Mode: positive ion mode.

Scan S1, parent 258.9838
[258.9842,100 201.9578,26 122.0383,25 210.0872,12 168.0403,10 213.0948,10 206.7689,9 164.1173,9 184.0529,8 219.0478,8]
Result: Tentative composition C7H8BrN4O2+. Observed at 1.2 min.

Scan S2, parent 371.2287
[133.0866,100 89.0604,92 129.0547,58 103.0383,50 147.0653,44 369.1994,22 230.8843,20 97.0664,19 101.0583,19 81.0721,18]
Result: Tentative composition C16H35O9+. This scan alone may not settle the call. Observed at 1.2 min.

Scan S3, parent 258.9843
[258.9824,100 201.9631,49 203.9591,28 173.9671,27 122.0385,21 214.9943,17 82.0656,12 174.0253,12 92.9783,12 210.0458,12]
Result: Tentative composition C7H8BrN4O2+. Observed at 1.2 min.

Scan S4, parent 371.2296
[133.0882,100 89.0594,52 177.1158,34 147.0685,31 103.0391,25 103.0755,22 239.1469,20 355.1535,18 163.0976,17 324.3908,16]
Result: Tentative composition C16H35O9+. Much of the strong signal is not assigned to this ion. Observed at 1.2 min.

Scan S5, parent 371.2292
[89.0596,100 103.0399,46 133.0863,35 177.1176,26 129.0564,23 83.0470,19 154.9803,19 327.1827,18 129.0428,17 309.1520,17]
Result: Tentative composition C16H35O9+. This scan alone may not settle the call. Much of the strong signal is not assigned to this ion. Observed at 1.3 min.

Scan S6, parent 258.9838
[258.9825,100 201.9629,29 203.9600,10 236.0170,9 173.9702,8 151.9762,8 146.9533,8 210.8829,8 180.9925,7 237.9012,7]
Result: Tentatively 8-Bromotheophylline, Cn1c(=O)c2[nH]c(Br)nc2n(C)c1=O (C7H7BrN4O2, [M+H]+). Observed at 1.3 min.

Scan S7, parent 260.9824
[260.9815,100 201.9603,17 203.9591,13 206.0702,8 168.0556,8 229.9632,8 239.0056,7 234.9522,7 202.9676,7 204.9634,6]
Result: No confident formula. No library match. Observed at 1.3 min.

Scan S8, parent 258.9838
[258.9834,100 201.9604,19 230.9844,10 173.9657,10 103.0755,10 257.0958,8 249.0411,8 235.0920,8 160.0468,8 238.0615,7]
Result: Tentatively 8-Bromotheophylline, Cn1c(=O)c2[nH]c(Br)nc2n(C)c1=O (C7H7BrN4O2, [M+H]+). Observed at 1.3 min.

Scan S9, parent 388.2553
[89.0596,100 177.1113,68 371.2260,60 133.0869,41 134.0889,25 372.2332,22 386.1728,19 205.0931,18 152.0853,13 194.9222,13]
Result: Tentative composition C16H38NO9+. This scan alone may not settle the call. Observed at 1.3 min.

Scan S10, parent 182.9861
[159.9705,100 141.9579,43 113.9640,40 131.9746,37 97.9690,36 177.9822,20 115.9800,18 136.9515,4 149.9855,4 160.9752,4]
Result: Reads as inorganic or metal-containing ion. Confidence 0.80. Observed at 1.3 min.

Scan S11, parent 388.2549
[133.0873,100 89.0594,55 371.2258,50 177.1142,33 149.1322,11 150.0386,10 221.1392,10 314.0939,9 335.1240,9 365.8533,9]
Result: Likely Octaethylene glycol, OCCOCCOCCOCCOCCOCCOCCOCCO (C16H34O9, [M+NH4]+). Confidence 0.82. Observed at 1.3 min.
Candidates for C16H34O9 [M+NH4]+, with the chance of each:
- 82% Octaethylene glycol, OCCOCCOCCOCCOCCOCCOCCOCCO
- 18% other
Peak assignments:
- 89.0594 C4H9O2+ from *CCOCCO
- 133.0873 C6H13O3+ from *CCOCCOCCO
- 149.1322 C11H17+
- 177.1142 C8H17O4+ from *CCOCCOCCOCCO

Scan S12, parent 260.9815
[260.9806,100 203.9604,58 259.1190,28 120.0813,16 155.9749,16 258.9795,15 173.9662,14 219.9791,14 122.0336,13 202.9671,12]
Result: No confident formula. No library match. Observed at 1.3 min.

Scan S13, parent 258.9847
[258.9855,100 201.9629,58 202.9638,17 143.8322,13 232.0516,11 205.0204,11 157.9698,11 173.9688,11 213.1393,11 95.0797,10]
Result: Tentatively 8-Bromotheophylline, Cn1c(=O)c2[nH]c(Br)nc2n(C)c1=O (C7H7BrN4O2, [M+H]+). Observed at 1.3 min.

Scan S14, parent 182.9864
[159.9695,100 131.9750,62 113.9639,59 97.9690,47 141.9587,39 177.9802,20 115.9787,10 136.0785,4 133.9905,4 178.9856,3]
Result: Reads as inorganic or metal-containing ion. Confidence 0.80. Observed at 1.3 min.

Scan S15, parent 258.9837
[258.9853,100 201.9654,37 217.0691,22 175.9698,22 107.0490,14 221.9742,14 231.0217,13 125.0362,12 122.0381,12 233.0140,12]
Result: Tentative composition C7H8BrN4O2+. Observed at 1.3 min.

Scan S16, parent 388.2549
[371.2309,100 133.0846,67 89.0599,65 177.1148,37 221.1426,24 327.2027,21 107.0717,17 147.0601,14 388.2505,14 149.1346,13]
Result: Tentative composition C16H38NO9+. Confidence 0.74. Observed at 1.3 min.
Peak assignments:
- 89.0599 C4H9O2+
- 107.0717 C4H11O3+
- 177.1148 C11H15NO+•
- 327.2027 C14H31O8+ loss of C2H7NO
- 371.2309 C16H35O9+ loss of NH3

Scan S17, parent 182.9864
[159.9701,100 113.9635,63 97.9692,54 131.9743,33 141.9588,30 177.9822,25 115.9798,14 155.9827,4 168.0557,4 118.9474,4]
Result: Reads as inorganic or metal-containing ion. Confidence 0.80. Observed at 1.3 min.

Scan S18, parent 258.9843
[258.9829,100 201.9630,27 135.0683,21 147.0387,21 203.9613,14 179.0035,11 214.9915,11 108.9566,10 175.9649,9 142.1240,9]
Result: Tentative composition C7H8BrN4O2+. Observed at 1.4 min.

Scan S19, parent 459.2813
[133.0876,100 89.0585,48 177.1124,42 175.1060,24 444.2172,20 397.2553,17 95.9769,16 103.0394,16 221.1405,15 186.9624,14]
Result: Likely decaethylene glycol, OCCOCCOCCOCCOCCOCCOCCOCCOCCOCCO (C20H42O11, [M+H]+). Observed at 1.4 min.

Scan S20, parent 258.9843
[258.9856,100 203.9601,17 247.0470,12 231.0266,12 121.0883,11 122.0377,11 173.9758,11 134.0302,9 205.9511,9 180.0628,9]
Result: Tentative composition C7H8BrN4O2+. Observed at 1.4 min.

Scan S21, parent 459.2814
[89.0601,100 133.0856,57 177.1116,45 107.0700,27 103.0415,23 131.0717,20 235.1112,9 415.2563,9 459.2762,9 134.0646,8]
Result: Tentatively decaethylene glycol, OCCOCCOCCOCCOCCOCCOCCOCCOCCOCCO (C20H42O11, [M+H]+). Likely class: Organooxygen compounds. Confidence 0.63. Observed at 1.4 min.
Candidates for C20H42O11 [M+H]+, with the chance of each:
- 63% decaethylene glycol, OCCOCCOCCOCCOCCOCCOCCOCCOCCOCCO
- 37% other
Peak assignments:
- 89.0601 C4H9O2+
- 107.0700 C4H11O3+
- 131.0717 C6H11O3+
- 133.0856 C6H13O3+
- 177.1116 C8H17O4+
- 235.1112 C17H15O+
- 415.2563 C18H39O10+ loss of C2H4O

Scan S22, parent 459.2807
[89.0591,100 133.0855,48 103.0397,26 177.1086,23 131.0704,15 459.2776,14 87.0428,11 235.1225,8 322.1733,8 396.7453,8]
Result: Likely decaethylene glycol, OCCOCCOCCOCCOCCOCCOCCOCCOCCOCCO (C20H42O11, [M+H]+). Likely class: Organooxygen compounds. Confidence 0.82. Observed at 1.4 min.
Candidates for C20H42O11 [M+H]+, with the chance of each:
- 82% decaethylene glycol, OCCOCCOCCOCCOCCOCCOCCOCCOCCOCCO
- 18% other
Peak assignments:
- 89.0591 C4H9O2+ from *CCOCCO
- 103.0397 C4H7O3+
- 131.0704 C6H11O3+
- 133.0855 C6H13O3+ from *CCOCCOCCO
- 459.2776 C20H43O11+ precursor

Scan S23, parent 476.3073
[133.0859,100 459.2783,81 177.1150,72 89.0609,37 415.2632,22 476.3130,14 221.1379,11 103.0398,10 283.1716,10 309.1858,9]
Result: Tentative composition C20H46NO11+. Likely class: Organooxygen compounds. Confidence 0.74. Observed at 1.4 min.
Peak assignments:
- 89.0609 C4H9O2+
- 103.0398 C4H7O3+
- 133.0859 C6H13O3+
- 177.1150 C11H15NO+•
- 221.1379 C10H21O5+
- 476.3130 C20H46NO11+ precursor

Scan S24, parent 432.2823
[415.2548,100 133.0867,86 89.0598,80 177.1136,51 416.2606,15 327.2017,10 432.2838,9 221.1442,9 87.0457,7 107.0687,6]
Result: Likely Nonaethylene glycol, OCCOCCOCCOCCOCCOCCOCCOCCOCCO (C18H38O10, [M+NH4]+). Likely class: Organooxygen compounds. Confidence 0.84. Observed at 1.4 min.
Candidates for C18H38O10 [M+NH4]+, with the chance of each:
- 84% Nonaethylene glycol, OCCOCCOCCOCCOCCOCCOCCOCCOCCO
- 16% other
Peak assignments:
- 89.0598 C4H9O2+ from *CCOCCO
- 133.0867 C6H13O3+ from *CCOCCOCCO
- 177.1136 C8H17O4+ from *CCOCCOCCOCCO
- 327.2017 C14H31O8+ from *OCCOCCOCCOCCOCCOCCOCCO
- 415.2548 C18H39O10+ loss of NH3
- 432.2838 C18H42NO10+ precursor

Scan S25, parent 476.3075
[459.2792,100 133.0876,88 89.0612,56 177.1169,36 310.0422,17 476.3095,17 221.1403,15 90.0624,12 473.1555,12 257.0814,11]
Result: Tentative composition C20H46NO11+. Confidence 0.74. Observed at 1.4 min.
Peak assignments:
- 89.0612 C4H9O2+
- 133.0876 C6H13O3+
- 177.1169 C11H15NO+•
- 221.1403 C10H21O5+
- 459.2792 C20H43O11+ loss of NH3
- 476.3095 C20H46NO11+ precursor

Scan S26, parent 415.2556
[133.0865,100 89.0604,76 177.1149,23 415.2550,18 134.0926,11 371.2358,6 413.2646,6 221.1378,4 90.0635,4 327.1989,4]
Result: Likely Nonaethylene glycol, OCCOCCOCCOCCOCCOCCOCCOCCOCCO (C18H38O10, [M+H]+). This scan alone may not settle the call. Confidence 0.77. Observed at 1.4 min.
Candidates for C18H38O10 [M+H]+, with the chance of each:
- 77% Nonaethylene glycol, OCCOCCOCCOCCOCCOCCOCCOCCOCCO
- 4% COCOCOCCCOCOCCCOCOCCCOCCOCCO
- 3% OCCOCCOCCOCC(COCCO)COCCOCCOCCO
- 16% other
Peak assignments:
- 89.0604 C4H9O2+ from *CCOCCO
- 133.0865 C6H13O3+ from *CCOCCOCCO
- 221.1378 C10H21O5+ from *CCOCCOCCOCCOCCO
- 415.2550 C18H39O10+ precursor

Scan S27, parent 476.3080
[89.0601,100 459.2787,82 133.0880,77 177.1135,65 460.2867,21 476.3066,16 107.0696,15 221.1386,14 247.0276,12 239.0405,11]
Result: Tentative composition C20H46NO11+. Likely class: Organooxygen compounds. Confidence 0.80. Observed at 1.5 min.
Peak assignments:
- 89.0601 C4H9O2+
- 107.0696 C4H11O3+
- 177.1135 C8H17O4+
- 221.1386 C10H21O5+
- 239.0405 C7H11O9+
- 459.2787 C20H43O11+ loss of NH3
- 476.3066 C20H46NO11+ precursor

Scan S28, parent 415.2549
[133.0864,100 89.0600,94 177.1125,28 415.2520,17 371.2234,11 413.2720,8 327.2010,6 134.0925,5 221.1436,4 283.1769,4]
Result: Likely Nonaethylene glycol, OCCOCCOCCOCCOCCOCCOCCOCCOCCO (C18H38O10, [M+H]+). Likely class: Organooxygen compounds. Confidence 0.82. Observed at 1.5 min.
Candidates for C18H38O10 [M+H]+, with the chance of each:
- 82% Nonaethylene glycol, OCCOCCOCCOCCOCCOCCOCCOCCOCCO
- 18% other
Peak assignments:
- 89.0600 C4H9O2+ from *CCOCCO
- 133.0864 C6H13O3+ from *CCOCCOCCO
- 177.1125 C8H17O4+ from *CCOCCOCCOCCO
- 327.2010 C14H31O8+ from *OCCOCCOCCOCCOCCOCCOCCO
- 415.2520 C18H39O10+ precursor

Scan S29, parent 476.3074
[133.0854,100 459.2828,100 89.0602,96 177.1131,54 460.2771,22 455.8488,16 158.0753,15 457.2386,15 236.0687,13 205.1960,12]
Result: Tentative composition C20H46NO11+. Confidence 0.74. Observed at 1.5 min.
Peak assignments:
- 89.0602 C4H9O2+
- 133.0854 C6H13O3+
- 177.1131 C8H17O4+
- 205.1960 C15H25+
- 459.2828 C20H43O11+ loss of NH3
- 460.2771 C19H42NO11+ loss of CH4

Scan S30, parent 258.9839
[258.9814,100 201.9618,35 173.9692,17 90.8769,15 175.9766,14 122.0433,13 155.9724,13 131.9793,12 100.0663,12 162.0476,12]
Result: Tentatively 8-Bromotheophylline, Cn1c(=O)c2[nH]c(Br)nc2n(C)c1=O (C7H7BrN4O2, [M+H]+). Observed at 1.5 min.

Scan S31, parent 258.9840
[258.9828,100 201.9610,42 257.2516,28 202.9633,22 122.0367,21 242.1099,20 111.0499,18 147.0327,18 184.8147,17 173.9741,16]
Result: Tentatively 8-Bromotheophylline, Cn1c(=O)c2[nH]c(Br)nc2n(C)c1=O (C7H7BrN4O2, [M+H]+). Much of the strong signal is not assigned to this ion. Observed at 1.5 min.

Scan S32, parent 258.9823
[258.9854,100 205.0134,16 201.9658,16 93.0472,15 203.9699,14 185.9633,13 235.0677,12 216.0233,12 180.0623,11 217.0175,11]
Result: Tentative composition C7H8BrN4O2+. Much of the strong signal is not assigned to this ion. Observed at 1.5 min.

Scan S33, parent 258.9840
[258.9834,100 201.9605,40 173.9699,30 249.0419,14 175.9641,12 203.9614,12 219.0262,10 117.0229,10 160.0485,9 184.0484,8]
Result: Tentatively 8-Bromotheophylline, Cn1c(=O)c2[nH]c(Br)nc2n(C)c1=O (C7H7BrN4O2, [M+H]+). Observed at 1.6 min.

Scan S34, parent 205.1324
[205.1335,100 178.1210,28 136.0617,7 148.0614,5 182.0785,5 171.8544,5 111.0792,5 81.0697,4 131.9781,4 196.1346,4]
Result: The ion is C10H18N2NaO+. This scan alone may not settle the call. Confidence 0.92. Observed at 1.6 min.
Peak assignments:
- 81.0697 C6H9+
- 111.0792 C5H12NaO+ loss of C5H6N2
- 178.1210 C9H17NNaO+ loss of HCN
- 205.1335 C10H18N2NaO+ precursor

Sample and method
Species: Homo sapiens
Instrument: maXis
Extract: 90% ethanol
Material: feces (swab extract)
Data set: AMG 500 09202016
